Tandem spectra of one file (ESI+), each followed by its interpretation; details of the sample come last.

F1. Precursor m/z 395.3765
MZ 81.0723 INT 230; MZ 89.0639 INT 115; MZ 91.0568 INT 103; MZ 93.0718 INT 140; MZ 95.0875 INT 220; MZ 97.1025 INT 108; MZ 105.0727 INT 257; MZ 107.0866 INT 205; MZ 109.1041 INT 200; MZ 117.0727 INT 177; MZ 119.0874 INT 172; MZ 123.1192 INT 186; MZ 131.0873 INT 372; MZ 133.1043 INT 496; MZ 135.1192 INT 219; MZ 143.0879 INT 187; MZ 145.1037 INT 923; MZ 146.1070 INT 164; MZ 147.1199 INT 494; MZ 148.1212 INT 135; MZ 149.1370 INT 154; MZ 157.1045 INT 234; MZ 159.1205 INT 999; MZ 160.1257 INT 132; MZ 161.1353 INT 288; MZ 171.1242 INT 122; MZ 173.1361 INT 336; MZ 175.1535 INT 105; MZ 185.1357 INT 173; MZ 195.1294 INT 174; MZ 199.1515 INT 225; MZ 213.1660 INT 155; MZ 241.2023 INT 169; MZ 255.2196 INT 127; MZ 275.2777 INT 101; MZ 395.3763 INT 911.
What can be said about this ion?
Small ions: 107.0866 C8H11+, 97.1025 C7H13+, 95.0875 C7H11+, 93.0718 C7H9+. tR 466 s.

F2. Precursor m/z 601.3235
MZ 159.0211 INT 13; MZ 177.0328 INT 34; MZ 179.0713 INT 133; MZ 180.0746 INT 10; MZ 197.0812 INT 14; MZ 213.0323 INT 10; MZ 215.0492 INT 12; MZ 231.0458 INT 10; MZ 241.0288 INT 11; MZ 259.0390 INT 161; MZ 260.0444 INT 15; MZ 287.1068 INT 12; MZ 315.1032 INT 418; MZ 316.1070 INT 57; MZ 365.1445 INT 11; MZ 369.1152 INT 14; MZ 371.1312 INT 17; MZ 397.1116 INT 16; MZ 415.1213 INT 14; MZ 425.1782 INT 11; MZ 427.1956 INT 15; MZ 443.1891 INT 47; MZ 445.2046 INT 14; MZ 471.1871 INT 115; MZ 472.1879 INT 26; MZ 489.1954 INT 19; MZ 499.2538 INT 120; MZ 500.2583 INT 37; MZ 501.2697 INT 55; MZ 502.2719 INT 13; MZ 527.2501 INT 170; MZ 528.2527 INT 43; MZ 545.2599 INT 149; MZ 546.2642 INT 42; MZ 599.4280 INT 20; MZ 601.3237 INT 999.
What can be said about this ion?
Formula candidates: C30H49O12+ (92% of fragment height). Neutral losses: C4H8 to 545.2599. tR 492 s.

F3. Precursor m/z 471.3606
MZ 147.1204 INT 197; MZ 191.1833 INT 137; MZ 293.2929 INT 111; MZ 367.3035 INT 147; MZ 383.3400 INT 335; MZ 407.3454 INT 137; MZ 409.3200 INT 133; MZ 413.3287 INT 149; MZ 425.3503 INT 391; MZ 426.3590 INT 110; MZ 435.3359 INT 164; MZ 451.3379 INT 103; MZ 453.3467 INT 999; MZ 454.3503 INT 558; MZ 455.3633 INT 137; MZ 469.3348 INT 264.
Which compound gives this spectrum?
Best ion formula, uncertain: C29H47N2O3+. This scan alone may not settle the call. tR 471 s.
Fragment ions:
m/z 293.2929 C19H37N2+ loss of C10H10O3
m/z 367.3035 C26H39O+ loss of C3H8N2O2
m/z 407.3454 C28H43N2+ loss of CH2O2 + H2O
m/z 409.3200 C27H41N2O+ loss of C2H6O2
m/z 425.3503 C28H45N2O+ loss of CH2O2
m/z 435.3359 C29H43N2O+ loss of 2 H2O
m/z 453.3467 C29H45N2O2+ loss of H2O

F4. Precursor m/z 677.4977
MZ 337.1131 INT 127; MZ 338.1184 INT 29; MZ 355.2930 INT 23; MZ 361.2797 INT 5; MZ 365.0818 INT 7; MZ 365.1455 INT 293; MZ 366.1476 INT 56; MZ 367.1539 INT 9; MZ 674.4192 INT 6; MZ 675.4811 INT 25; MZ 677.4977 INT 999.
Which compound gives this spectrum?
Best ion formula, uncertain: C40H69O8+. This ion alone may not settle the call. tR 462 s.

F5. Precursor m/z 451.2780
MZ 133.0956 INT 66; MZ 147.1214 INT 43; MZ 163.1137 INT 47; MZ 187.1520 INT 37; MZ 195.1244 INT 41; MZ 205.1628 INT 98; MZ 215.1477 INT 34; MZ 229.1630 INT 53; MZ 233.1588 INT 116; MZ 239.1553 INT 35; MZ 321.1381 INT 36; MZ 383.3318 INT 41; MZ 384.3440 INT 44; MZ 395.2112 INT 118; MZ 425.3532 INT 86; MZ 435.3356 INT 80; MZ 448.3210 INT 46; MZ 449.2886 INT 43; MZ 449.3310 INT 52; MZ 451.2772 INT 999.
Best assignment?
Best ion formula, uncertain: C27H40NaO4+. This ion alone may not settle the call. tR 470 s.

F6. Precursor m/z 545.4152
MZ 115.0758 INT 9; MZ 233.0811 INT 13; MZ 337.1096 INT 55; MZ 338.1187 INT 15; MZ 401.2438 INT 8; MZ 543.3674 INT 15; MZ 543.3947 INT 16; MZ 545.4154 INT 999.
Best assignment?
Best ion formula, uncertain: C32H58NaO5+. This ion alone may not settle the call. tR 481 s.

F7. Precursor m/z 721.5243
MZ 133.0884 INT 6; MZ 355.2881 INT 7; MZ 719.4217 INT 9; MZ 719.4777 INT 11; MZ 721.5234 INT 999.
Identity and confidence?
Best ion formula, uncertain: C40H74NaO9+. This ion alone may not settle the call. tR 464 s.

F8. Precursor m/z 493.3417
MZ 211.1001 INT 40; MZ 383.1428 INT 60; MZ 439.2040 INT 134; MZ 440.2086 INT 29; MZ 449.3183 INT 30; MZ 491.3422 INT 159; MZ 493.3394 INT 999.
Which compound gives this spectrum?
Best ion formula, uncertain: C29H46N2NaO3+. This ion alone may not settle the call. tR 481 s.

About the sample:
Species: Homo sapiens
Instrument: maXis
Preparation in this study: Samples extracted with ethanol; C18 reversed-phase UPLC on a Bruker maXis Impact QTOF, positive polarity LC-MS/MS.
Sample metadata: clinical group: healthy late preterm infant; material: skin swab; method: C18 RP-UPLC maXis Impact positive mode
